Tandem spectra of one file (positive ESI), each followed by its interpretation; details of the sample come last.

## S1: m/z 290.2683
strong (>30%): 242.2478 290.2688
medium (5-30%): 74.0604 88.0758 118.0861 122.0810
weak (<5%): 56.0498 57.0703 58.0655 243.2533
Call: C16H36NO3+; most likely C16H35NO3 as [M+H]+. No structure assigned. Confidence 0.90. tR 306 s.
Assigned peaks: 290.2688 = C16H36NO3+ precursor | 242.2478 = C15H32NO+ | 122.0810 = C4H12NO3+ | 118.0861 = C5H12NO2+ | 88.0758 = C4H10NO+ | 74.0604 = C3H8NO+ | 58.0655 = C3H8N+ | 57.0703 = C4H9+ | 56.0498 = C3H6N+
Candidates for C16H35NO3 [M+H]+, with the chance of each: N,N-bis(2-hydroxyethyl)dodecan-1-amine oxide, CCCCCCCCCCCC[N+]([O-])(CCO)CCO 0.49 | not listed 0.51

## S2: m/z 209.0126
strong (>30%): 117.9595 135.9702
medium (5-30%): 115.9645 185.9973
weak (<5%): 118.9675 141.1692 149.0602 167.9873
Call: Reads as inorganic or metal-containing ion. Confidence 0.80. tR 495 s.

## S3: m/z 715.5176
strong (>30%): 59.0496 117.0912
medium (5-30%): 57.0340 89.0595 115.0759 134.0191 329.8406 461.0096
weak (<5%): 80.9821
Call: [M+H]+ of C36H74O13, probably PPG (12), CC(O)COC(C)COC(C)COC(C)COC(C)COC(C)COC(C)COC(C)COC(C)COC(C)COC(C)COC(C)CO. Class: Organooxygen compounds. Confidence 0.87. tR 525 s.
Assigned peaks: 117.0912 = C6H13O2+ | 115.0759 = C6H11O2+ | 89.0595 = C4H9O2+ | 80.9821 = HO5+ | 59.0496 = C3H7O+ | 57.0340 = C3H5O+
Candidates for C36H74O13 [M+H]+, with the chance of each: PPG (12), CC(O)COC(C)COC(C)COC(C)COC(C)COC(C)COC(C)COC(C)COC(C)COC(C)COC(C)COC(C)CO 0.87 | not listed 0.13

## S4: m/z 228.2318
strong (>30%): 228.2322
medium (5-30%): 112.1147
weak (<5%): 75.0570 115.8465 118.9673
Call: Ion formula probably C14H30NO+. A better scan would help confirm this. tR 557 s.

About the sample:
Acquired on: Q Exactive
Run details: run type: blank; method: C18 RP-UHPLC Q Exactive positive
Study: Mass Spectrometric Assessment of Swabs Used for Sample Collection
